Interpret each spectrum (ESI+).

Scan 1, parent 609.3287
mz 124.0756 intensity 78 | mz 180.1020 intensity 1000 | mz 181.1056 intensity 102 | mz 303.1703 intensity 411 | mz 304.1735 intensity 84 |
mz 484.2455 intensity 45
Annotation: Ion C33H45N4O7+, likely [M+H]+ of C33H44N4O7; structure open. Likely class: Tetrapyrroles and derivatives. Confidence 0.87. tR 4.6 min.
Chance of each structure for C33H44N4O7 [M+H]+: CCC1=C(C)C(Cc2[nH]c(Cc3[nH]c(CC4NC(=O)C(C)=C4CCO)c(C)c3CCC(=O)O)c(CCC(=O)O)c2C)NC1=O 0.30; CC=C1C(=O)NC(Cc2[nH]c(Cc3[nH]c(=CC4NC(=O)C(C)C4CC)c(=CO)c3CCC(=O)O)c(CCC(=O)O)c2C)C1C 0.04; CCC1C(=O)NC(Cc2[nH]c(Cc3[nH]c(C=C4NC(=O)C(C)C4CC)c(C)c3CCC(=O)O)c(CCC(=O)O)c2C)C1=CO 0.04; something else 0.62

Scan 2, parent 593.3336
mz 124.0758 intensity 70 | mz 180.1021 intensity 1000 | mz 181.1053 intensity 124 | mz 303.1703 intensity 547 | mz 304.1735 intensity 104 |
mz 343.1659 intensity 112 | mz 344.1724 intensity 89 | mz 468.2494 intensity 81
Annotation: [M+H]+ of C33H44N4O6; best candidate, uncertain: Urobilinogen, CCC1=C(C)C(Cc2[nH]c(Cc3[nH]c(CC4NC(=O)C(C)=C4CC)c(C)c3CCC(=O)O)c(CCC(=O)O)c2C)NC1=O. Confidence 0.65. tR 5.5 min.
Chance of each structure for C33H44N4O6 [M+H]+: Urobilinogen, CCC1=C(C)C(Cc2[nH]c(Cc3[nH]c(CC4NC(=O)C(C)=C4CC)c(C)c3CCC(=O)O)c(CCC(=O)O)c2C)NC1=O 0.65; CCC1=C(C)C(Cc2[nH]c(Cc3[nH]c(CC4NC(=O)C(CC)=C4C)c(C)c3CCC(=O)O)c(CCC(=O)O)c2C)NC1=O 0.06; something else 0.29

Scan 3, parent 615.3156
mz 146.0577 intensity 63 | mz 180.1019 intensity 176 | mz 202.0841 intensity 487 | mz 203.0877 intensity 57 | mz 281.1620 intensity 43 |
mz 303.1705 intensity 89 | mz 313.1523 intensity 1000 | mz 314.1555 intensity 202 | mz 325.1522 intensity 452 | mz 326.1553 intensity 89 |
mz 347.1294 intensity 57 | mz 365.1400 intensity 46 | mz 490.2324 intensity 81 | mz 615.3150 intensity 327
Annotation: [M+Na]+ of C33H44N4O6; best candidate, uncertain: Urobilinogen, CCC1=C(C)C(Cc2[nH]c(Cc3[nH]c(CC4NC(=O)C(C)=C4CC)c(C)c3CCC(=O)O)c(CCC(=O)O)c2C)NC1=O. Likely class: Tetrapyrroles and derivatives. Confidence 0.55. tR 5.5 min.
Chance of each structure for C33H44N4O6 [M+Na]+: Urobilinogen, CCC1=C(C)C(Cc2[nH]c(Cc3[nH]c(CC4NC(=O)C(C)=C4CC)c(C)c3CCC(=O)O)c(CCC(=O)O)c2C)NC1=O 0.55; CCC1=C(C)C(Cc2[nH]c(Cc3[nH]c(CC4NC(=O)C(CC)=C4C)c(C)c3CCC(=O)O)c(CCC(=O)O)c2C)NC1=O 0.16; something else 0.29

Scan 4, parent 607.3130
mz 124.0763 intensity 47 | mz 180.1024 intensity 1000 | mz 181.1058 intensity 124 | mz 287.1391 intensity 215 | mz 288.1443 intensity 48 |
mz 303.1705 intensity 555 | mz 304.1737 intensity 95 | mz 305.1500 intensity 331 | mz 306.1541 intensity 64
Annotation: Best ion formula, uncertain: C33H43N4O7+. Confidence 0.82. tR 4.8 min.

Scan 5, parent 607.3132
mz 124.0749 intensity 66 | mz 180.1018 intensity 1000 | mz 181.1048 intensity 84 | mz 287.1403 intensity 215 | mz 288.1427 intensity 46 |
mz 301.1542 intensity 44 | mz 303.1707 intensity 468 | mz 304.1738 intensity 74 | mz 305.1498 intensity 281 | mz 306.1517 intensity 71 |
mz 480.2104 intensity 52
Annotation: Ion C33H43N4O7+, likely [M+H]+ of C33H42N4O7; structure open. Likely class: Tetrapyrroles and derivatives. Confidence 0.71. tR 4.8 min.

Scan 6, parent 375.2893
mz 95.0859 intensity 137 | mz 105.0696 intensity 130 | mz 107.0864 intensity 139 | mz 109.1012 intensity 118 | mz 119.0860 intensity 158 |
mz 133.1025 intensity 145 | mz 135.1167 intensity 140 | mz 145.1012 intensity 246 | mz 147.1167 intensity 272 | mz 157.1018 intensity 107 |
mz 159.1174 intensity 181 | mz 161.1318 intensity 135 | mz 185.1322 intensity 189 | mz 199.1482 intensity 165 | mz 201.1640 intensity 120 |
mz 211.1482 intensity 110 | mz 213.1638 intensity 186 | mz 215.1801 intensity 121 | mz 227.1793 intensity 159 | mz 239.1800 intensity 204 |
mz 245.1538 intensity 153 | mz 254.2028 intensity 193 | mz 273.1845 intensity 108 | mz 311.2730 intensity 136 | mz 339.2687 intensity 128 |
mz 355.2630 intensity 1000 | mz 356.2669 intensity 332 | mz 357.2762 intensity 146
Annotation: Mass differences fit 2 H2O to 339.2687, CH2O2 + H2O to 311.2730. The ion is C24H39O3+. Confidence 0.99. tR 5.3 min.

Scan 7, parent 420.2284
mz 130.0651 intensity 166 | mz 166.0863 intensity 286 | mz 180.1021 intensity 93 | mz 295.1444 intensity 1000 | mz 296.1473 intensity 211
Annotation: Best ion formula, uncertain: C25H30N3O3+. Confidence 0.61. tR 5.2 min.

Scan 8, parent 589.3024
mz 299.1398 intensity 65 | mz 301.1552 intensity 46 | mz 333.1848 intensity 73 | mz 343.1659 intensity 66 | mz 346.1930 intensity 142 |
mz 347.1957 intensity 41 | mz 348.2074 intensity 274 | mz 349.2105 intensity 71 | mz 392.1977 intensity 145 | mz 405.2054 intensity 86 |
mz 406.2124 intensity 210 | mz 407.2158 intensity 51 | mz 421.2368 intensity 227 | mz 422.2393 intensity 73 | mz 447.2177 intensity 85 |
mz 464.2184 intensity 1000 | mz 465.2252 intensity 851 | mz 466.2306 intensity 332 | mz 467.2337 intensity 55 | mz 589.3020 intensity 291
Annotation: Ion C33H41N4O6+, likely [M+H]+ of C33H40N4O6; structure open. Confidence 0.87. tR 4.8 min.
Chance of each structure for C33H40N4O6 [M+H]+: CC=C1C(=CC2=NC(=Cc3[nH]c(CC4NC(=O)C(CC)=C4C)c(C)c3CCC(=O)O)C(CCC(=O)O)=C2C)NC(=O)C1C (in silico) 0.13; something else 0.87

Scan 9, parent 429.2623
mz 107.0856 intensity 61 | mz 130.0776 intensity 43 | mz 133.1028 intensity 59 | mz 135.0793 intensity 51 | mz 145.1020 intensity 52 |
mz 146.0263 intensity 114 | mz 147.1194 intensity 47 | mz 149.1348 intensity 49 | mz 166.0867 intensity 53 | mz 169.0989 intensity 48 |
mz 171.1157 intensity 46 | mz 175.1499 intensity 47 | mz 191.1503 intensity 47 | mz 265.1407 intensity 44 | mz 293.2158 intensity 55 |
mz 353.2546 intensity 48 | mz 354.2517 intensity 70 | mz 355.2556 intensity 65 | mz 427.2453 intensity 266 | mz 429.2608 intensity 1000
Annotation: Best ion formula, uncertain: C24H38NaO5+. A better scan would help confirm this. tR 4.8 min.

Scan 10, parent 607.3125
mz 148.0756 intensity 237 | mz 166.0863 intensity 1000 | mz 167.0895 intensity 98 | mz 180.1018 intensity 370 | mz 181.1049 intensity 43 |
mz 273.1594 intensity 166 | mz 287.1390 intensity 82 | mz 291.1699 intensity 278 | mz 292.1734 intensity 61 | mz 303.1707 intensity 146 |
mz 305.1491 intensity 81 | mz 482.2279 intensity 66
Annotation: Ion C33H43N4O7+, likely [M+H]+ of C33H42N4O7; structure open. Confidence 0.72. tR 4.9 min.

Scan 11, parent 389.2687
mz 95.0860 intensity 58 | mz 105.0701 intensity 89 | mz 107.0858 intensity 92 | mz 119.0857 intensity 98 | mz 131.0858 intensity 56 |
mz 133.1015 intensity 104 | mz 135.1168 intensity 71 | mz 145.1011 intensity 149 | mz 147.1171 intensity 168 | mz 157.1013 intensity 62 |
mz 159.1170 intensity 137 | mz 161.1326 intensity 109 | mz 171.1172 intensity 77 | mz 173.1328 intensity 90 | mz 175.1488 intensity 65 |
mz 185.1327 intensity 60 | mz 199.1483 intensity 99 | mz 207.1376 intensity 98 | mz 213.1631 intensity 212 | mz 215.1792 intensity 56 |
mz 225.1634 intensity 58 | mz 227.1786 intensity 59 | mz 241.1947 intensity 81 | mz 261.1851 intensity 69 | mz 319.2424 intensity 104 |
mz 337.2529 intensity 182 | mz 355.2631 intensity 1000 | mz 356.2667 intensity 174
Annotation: The ion is C24H37O4+. tR 4.7 min.

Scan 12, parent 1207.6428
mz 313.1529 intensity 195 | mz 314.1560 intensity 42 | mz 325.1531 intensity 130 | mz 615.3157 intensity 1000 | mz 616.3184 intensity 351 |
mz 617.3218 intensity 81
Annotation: The ion is C66H88N8NaO12+. Some main peaks are unassigned, so the spectrum may be mixed. tR 5.5 min.

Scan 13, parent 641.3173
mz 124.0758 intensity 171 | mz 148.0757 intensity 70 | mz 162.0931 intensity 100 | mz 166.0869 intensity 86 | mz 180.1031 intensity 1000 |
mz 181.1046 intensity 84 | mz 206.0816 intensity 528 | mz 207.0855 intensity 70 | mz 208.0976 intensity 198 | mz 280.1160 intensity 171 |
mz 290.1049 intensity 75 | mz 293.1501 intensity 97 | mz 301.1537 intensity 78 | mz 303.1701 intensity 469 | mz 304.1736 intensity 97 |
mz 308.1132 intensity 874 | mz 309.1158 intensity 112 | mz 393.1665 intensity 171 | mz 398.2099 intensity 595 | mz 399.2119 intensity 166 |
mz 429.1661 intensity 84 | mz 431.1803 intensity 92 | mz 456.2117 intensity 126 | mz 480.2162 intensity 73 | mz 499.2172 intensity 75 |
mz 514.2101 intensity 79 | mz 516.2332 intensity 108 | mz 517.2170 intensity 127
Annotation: Fragments with one fitting formula: 166.0869 C9H12NO2+, 124.0758 C7H10NO+. No confident formula. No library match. tR 4.8 min.

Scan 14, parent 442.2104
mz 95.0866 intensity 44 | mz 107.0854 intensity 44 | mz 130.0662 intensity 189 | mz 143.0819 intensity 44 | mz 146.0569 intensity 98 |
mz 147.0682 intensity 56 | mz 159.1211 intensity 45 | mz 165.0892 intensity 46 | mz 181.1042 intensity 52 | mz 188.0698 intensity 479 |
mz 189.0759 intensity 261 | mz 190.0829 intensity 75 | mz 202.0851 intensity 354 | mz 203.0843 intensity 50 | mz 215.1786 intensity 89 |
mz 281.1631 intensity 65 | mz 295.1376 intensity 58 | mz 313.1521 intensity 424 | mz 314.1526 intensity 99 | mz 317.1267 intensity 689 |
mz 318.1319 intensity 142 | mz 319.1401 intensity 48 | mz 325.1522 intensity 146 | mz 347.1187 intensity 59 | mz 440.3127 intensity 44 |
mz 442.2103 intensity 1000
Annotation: Ion C25H29N3NaO3+, likely [M+Na]+ of C25H29N3O3; structure open. Confidence 0.77. tR 5.2 min.

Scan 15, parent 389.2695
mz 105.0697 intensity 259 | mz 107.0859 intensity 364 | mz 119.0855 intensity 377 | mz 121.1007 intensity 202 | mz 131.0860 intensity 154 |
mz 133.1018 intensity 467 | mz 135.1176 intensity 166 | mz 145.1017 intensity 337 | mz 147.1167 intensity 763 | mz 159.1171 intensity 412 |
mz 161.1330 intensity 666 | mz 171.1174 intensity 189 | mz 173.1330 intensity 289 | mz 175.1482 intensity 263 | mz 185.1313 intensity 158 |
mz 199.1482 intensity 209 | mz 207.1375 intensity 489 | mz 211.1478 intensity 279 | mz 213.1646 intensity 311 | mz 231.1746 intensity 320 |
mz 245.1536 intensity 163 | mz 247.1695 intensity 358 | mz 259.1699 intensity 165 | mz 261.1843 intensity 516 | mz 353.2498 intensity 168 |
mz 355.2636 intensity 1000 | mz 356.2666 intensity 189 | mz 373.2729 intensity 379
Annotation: The ion is C24H37O4+. Likely class: Steroids and steroid derivatives. Confidence 1.00. tR 4.8 min.

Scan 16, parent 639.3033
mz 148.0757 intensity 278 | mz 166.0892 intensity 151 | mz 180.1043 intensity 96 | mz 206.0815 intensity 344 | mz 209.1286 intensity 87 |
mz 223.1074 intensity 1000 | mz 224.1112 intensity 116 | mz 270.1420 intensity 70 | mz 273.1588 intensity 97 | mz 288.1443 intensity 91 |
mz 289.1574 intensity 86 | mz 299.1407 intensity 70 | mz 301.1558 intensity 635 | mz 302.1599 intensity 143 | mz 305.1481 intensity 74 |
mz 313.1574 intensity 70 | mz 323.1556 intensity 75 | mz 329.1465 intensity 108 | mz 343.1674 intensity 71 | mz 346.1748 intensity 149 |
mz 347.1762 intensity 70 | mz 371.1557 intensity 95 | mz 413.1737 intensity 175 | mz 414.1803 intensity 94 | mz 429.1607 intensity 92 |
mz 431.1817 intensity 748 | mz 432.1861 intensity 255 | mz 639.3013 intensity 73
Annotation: Ranked ion formulas (unconfirmed): C33H43N4O9+, score 0.11. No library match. tR 5.0 min.

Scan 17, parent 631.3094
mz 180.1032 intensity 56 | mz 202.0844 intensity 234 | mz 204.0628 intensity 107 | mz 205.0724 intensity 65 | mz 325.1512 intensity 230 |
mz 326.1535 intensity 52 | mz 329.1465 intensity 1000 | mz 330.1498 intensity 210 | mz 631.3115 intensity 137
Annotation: Best ion formula, uncertain: C33H44N4NaO7+. Confidence 0.51. tR 4.7 min.
Chance of each structure for C33H44N4O7 [M+Na]+: CCC1=C(C)C(Cc2[nH]c(Cc3[nH]c(CC4NC(=O)C(C)=C4CCO)c(C)c3CCC(=O)O)c(CCC(=O)O)c2C)NC1=O 0.25; something else 0.75

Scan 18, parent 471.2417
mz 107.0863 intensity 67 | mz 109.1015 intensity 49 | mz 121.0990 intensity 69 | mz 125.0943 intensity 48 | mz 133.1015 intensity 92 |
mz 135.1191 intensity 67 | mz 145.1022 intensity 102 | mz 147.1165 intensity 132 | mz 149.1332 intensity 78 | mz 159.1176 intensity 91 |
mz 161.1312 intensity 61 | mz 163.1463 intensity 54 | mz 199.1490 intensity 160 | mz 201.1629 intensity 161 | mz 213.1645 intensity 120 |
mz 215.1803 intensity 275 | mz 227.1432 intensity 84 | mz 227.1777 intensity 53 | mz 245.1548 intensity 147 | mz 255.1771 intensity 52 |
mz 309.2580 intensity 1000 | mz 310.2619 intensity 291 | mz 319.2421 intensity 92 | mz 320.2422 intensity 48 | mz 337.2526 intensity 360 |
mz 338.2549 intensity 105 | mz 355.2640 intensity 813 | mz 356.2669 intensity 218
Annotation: Ion C24H39O7S+, likely [M+H]+ of C24H38O7S; structure open. tR 5.1 min.

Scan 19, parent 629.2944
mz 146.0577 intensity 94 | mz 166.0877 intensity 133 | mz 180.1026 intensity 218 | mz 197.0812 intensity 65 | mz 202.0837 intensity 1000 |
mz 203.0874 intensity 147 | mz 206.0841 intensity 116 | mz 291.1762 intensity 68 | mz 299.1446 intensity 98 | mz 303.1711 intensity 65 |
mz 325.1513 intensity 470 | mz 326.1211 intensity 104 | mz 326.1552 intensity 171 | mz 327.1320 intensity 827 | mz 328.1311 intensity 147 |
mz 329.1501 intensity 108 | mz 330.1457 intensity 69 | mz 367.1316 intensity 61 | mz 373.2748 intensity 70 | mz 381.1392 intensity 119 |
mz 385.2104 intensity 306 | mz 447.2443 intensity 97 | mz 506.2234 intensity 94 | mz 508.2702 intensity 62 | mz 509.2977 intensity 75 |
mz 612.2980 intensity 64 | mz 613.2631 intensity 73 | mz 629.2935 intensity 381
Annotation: Best ion formula, uncertain: C33H42N4NaO7+. This ion alone may not settle the call. Confidence 0.81. tR 5.0 min.

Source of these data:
Source: Acinonyx jubatus
MS platform: maXis
Run details: method: C18 UHPLC, maXis Q-TOF, positive mode; extract: 50% methanol; treatment: diet transition phase 2; material: feces
Data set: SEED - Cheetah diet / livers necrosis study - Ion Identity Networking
